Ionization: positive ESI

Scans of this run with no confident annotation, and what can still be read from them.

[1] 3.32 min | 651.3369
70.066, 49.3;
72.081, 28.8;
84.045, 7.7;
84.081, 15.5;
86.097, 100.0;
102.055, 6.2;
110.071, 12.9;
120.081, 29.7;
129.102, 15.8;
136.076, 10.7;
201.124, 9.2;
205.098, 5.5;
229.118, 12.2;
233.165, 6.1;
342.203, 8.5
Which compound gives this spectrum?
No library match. No formula scored well. Fragments with one fitting formula: 136.076 C8H10NO+, 129.102 C6H13N2O+, 120.081 C8H10N+, 110.071 C5H8N3+, 102.055 C4H8NO2+, 86.097 C5H12N+, 84.081 C5H10N+, 84.045 C4H6NO+, 72.081 C4H10N+, 70.066 C4H8N+. Possible markers: 120.081 (phenylalanine immonium), 86.097 (leucine or isoleucine immonium), 84.081 (lysine or pipecolate immonium).

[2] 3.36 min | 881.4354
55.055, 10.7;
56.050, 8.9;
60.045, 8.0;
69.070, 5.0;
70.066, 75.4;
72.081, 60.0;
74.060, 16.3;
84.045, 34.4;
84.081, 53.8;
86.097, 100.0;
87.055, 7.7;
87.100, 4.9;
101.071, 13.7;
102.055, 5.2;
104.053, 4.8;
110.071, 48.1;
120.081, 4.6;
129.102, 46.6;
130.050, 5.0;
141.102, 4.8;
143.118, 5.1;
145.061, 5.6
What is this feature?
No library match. No formula scored well. Fragments with one fitting formula: 145.061 C5H9N2O3+, 143.118 C7H15N2O+, 130.050 C5H8NO3+, 129.102 C6H13N2O+, 110.071 C5H8N3+, 102.055 C4H8NO2+, 101.071 C4H9N2O+, 87.055 C3H7N2O+, 86.097 C5H12N+, 84.081 C5H10N+, 84.045 C4H6NO+, 74.060 C3H8NO+, 72.081 C4H10N+, 70.066 C4H8N+, 69.070 C5H9+, 60.045 C2H6NO+, 56.050 C3H6N+, 55.055 C4H7+. Possible markers: 110.071 (histidine immonium), 86.097 (leucine or isoleucine immonium), 84.081 (lysine or pipecolate immonium).

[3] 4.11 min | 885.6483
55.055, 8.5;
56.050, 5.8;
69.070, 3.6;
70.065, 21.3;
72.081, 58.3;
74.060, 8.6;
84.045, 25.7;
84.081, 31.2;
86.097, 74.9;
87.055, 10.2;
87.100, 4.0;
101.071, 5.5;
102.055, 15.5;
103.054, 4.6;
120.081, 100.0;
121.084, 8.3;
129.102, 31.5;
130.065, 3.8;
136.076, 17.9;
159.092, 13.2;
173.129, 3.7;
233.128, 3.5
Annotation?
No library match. No formula scored well. Fragments with one fitting formula: 159.092 C10H11N2+, 136.076 C8H10NO+, 129.102 C6H13N2O+, 120.081 C8H10N+, 102.055 C4H8NO2+, 101.071 C4H9N2O+, 87.055 C3H7N2O+, 86.097 C5H12N+, 84.081 C5H10N+, 84.045 C4H6NO+, 74.060 C3H8NO+, 72.081 C4H10N+, 70.065 C4H8N+, 56.050 C3H6N+, 55.055 C4H7+. Possible markers: 136.076 (tyrosine immonium), 120.081 (phenylalanine immonium), 86.097 (leucine or isoleucine immonium).

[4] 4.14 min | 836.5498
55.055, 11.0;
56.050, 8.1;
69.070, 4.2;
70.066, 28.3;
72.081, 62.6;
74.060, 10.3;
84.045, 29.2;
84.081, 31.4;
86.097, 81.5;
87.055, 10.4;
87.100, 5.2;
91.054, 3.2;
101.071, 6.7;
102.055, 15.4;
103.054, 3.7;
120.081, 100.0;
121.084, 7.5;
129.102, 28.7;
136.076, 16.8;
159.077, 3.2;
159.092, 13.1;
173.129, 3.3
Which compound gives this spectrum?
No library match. No formula scored well. Fragments with one fitting formula: 159.092 C10H11N2+, 136.076 C8H10NO+, 129.102 C6H13N2O+, 120.081 C8H10N+, 102.055 C4H8NO2+, 101.071 C4H9N2O+, 87.055 C3H7N2O+, 86.097 C5H12N+, 84.081 C5H10N+, 84.045 C4H6NO+, 74.060 C3H8NO+, 72.081 C4H10N+, 70.066 C4H8N+, 56.050 C3H6N+, 55.055 C4H7+. Possible markers: 136.076 (tyrosine immonium), 120.081 (phenylalanine immonium), 86.097 (leucine or isoleucine immonium).

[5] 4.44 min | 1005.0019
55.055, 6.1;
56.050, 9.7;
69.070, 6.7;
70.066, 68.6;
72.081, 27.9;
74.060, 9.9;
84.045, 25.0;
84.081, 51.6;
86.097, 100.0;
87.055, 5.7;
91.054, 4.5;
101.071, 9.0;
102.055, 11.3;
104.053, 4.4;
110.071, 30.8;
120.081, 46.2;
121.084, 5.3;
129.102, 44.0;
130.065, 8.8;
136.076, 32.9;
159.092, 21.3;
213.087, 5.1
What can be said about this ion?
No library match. No formula scored well. Fragments with one fitting formula: 159.092 C10H11N2+, 136.076 C8H10NO+, 130.065 C9H8N+, 129.102 C6H13N2O+, 120.081 C8H10N+, 110.071 C5H8N3+, 102.055 C4H8NO2+, 101.071 C4H9N2O+, 87.055 C3H7N2O+, 86.097 C5H12N+, 84.081 C5H10N+, 84.045 C4H6NO+, 74.060 C3H8NO+, 72.081 C4H10N+, 70.066 C4H8N+, 69.070 C5H9+, 56.050 C3H6N+, 55.055 C4H7+. Possible markers: 159.092 (tryptophan immonium), 136.076 (tyrosine immonium), 120.081 (phenylalanine immonium).

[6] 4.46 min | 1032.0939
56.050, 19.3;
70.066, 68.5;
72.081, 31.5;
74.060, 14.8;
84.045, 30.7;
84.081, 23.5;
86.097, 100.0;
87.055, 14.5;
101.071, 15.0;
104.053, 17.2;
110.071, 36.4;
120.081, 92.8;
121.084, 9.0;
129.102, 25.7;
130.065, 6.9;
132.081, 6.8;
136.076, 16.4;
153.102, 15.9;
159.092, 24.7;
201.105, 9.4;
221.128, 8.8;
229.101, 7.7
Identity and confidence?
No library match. No formula scored well. Fragments with one fitting formula: 159.092 C10H11N2+, 153.102 C8H13N2O+, 136.076 C8H10NO+, 132.081 C9H10N+, 130.065 C9H8N+, 129.102 C6H13N2O+, 120.081 C8H10N+, 110.071 C5H8N3+, 101.071 C4H9N2O+, 87.055 C3H7N2O+, 86.097 C5H12N+, 84.081 C5H10N+, 84.045 C4H6NO+, 74.060 C3H8NO+, 72.081 C4H10N+, 70.066 C4H8N+, 56.050 C3H6N+. Possible markers: 159.092 (tryptophan immonium), 136.076 (tyrosine immonium), 120.081 (phenylalanine immonium).

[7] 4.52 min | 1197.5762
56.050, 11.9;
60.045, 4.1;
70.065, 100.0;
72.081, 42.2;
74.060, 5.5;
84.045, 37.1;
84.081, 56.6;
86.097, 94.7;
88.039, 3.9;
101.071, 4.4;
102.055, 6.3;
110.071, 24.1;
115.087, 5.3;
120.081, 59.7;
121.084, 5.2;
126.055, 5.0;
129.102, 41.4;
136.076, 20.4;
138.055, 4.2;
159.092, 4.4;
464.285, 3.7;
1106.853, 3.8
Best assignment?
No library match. No formula scored well. Fragments with one fitting formula: 136.076 C8H10NO+, 129.102 C6H13N2O+, 120.081 C8H10N+, 115.087 C5H11N2O+, 110.071 C5H8N3+, 102.055 C4H8NO2+, 86.097 C5H12N+, 84.081 C5H10N+, 84.045 C4H6NO+, 74.060 C3H8NO+, 72.081 C4H10N+, 70.065 C4H8N+, 56.050 C3H6N+. Possible markers: 136.076 (tyrosine immonium), 120.081 (phenylalanine immonium), 110.071 (histidine immonium).

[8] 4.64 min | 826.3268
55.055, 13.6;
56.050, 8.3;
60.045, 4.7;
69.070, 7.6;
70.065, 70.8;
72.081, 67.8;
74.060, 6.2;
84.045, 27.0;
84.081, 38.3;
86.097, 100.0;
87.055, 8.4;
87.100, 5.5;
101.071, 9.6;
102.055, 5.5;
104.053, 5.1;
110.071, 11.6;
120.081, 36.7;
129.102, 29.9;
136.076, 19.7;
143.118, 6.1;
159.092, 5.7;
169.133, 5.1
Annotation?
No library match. No formula scored well. Fragments with one fitting formula: 159.092 C10H11N2+, 143.118 C7H15N2O+, 136.076 C8H10NO+, 129.102 C6H13N2O+, 120.081 C8H10N+, 110.071 C5H8N3+, 102.055 C4H8NO2+, 101.071 C4H9N2O+, 87.055 C3H7N2O+, 86.097 C5H12N+, 84.081 C5H10N+, 84.045 C4H6NO+, 74.060 C3H8NO+, 72.081 C4H10N+, 70.065 C4H8N+, 69.070 C5H9+, 56.050 C3H6N+, 55.055 C4H7+. Possible markers: 136.076 (tyrosine immonium), 120.081 (phenylalanine immonium), 86.097 (leucine or isoleucine immonium).

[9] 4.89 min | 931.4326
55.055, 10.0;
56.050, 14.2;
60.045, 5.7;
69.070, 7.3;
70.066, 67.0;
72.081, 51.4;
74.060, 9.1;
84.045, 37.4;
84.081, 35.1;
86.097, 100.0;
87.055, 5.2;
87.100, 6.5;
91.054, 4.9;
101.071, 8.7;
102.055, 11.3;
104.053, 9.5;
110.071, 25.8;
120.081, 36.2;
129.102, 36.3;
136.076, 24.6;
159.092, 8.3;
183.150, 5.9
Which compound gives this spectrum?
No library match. No formula scored well. Fragments with one fitting formula: 159.092 C10H11N2+, 136.076 C8H10NO+, 129.102 C6H13N2O+, 120.081 C8H10N+, 110.071 C5H8N3+, 102.055 C4H8NO2+, 101.071 C4H9N2O+, 87.055 C3H7N2O+, 86.097 C5H12N+, 84.081 C5H10N+, 84.045 C4H6NO+, 74.060 C3H8NO+, 72.081 C4H10N+, 70.066 C4H8N+, 69.070 C5H9+, 60.045 C2H6NO+, 56.050 C3H6N+, 55.055 C4H7+. Possible markers: 136.076 (tyrosine immonium), 120.081 (phenylalanine immonium), 110.071 (histidine immonium).

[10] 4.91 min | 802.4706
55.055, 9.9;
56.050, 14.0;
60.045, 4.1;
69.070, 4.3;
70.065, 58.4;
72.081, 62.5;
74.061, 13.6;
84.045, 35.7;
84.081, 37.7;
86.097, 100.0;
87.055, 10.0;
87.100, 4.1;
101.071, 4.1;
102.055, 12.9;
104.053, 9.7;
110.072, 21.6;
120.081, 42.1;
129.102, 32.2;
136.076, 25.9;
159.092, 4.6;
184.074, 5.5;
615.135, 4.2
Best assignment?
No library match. No formula scored well. Fragments with one fitting formula: 136.076 C8H10NO+, 129.102 C6H13N2O+, 120.081 C8H10N+, 110.072 C5H8N3+, 102.055 C4H8NO2+, 87.055 C3H7N2O+, 86.097 C5H12N+, 84.081 C5H10N+, 84.045 C4H6NO+, 74.061 C3H8NO+, 72.081 C4H10N+, 70.065 C4H8N+, 56.050 C3H6N+, 55.055 C4H7+. Possible markers: 136.076 (tyrosine immonium), 120.081 (phenylalanine immonium), 110.072 (histidine immonium).

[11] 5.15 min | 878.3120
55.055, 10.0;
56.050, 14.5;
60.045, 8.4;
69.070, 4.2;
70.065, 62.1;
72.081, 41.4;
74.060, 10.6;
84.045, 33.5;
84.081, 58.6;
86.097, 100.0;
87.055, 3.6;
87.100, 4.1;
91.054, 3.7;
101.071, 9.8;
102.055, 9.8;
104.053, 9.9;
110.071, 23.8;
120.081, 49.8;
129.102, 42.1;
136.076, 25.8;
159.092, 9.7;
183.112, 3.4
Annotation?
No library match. No formula scored well. Fragments with one fitting formula: 159.092 C10H11N2+, 136.076 C8H10NO+, 129.102 C6H13N2O+, 120.081 C8H10N+, 110.071 C5H8N3+, 102.055 C4H8NO2+, 101.071 C4H9N2O+, 86.097 C5H12N+, 84.081 C5H10N+, 84.045 C4H6NO+, 74.060 C3H8NO+, 72.081 C4H10N+, 70.065 C4H8N+, 60.045 C2H6NO+, 56.050 C3H6N+, 55.055 C4H7+. Possible markers: 136.076 (tyrosine immonium), 120.081 (phenylalanine immonium), 110.071 (histidine immonium).

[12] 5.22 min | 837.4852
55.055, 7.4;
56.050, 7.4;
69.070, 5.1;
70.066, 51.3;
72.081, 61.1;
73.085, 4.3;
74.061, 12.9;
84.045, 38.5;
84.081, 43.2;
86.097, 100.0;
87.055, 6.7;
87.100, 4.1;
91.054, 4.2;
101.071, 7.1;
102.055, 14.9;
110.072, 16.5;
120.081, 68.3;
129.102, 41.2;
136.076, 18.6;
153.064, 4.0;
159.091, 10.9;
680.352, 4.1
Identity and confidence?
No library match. No formula scored well. Fragments with one fitting formula: 159.091 C10H11N2+, 136.076 C8H10NO+, 129.102 C6H13N2O+, 120.081 C8H10N+, 110.072 C5H8N3+, 102.055 C4H8NO2+, 101.071 C4H9N2O+, 87.055 C3H7N2O+, 86.097 C5H12N+, 84.081 C5H10N+, 84.045 C4H6NO+, 74.061 C3H8NO+, 72.081 C4H10N+, 70.066 C4H8N+, 69.070 C5H9+, 56.050 C3H6N+, 55.055 C4H7+. Possible markers: 136.076 (tyrosine immonium), 120.081 (phenylalanine immonium), 110.072 (histidine immonium).

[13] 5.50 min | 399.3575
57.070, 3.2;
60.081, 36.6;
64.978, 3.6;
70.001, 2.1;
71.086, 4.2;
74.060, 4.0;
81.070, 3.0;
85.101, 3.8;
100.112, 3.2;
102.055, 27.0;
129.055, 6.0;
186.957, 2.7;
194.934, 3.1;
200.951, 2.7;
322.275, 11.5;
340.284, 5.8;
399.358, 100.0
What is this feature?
Best ion formula, uncertain: C23H47N2O3+. This ion alone may not settle the call. Confidence 0.70.
Fragment ions: m/z 57.070 C4H9+; m/z 60.081 C3H10N+; m/z 71.086 C5H11+; m/z 74.060 C3H8NO+; m/z 81.070 C6H9+; m/z 85.101 C6H13+; m/z 100.112 C6H14N+; m/z 102.055 C4H8NO2+; m/z 129.055 C6H9O3+; m/z 322.275 C20H36NO2+ (C3H11NO lost); m/z 340.284 C20H38NO3+ (C3H9N lost); m/z 399.358 precursor

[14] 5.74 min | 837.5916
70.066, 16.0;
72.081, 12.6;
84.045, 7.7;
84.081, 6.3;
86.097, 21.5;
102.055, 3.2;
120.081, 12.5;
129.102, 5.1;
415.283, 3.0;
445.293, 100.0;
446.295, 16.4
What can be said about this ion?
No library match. No formula scored well. Fragments with one fitting formula: 120.081 C8H10N+, 86.097 C5H12N+, 84.081 C5H10N+, 84.045 C4H6NO+, 72.081 C4H10N+, 70.066 C4H8N+. Possible markers: 70.066 (proline immonium).

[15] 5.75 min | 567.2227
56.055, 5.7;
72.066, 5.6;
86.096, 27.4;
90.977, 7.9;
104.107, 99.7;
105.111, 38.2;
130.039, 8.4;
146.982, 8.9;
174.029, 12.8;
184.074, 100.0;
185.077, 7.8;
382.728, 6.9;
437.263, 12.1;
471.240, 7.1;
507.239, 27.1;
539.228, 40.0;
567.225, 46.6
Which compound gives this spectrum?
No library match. No formula scored well. Neutral losses: CO to 539.228. Fragments with one fitting formula: 130.039 C7H4N3+, 104.107 C5H14NO+, 86.096 C5H12N+. Possible markers: 104.107 (choline).
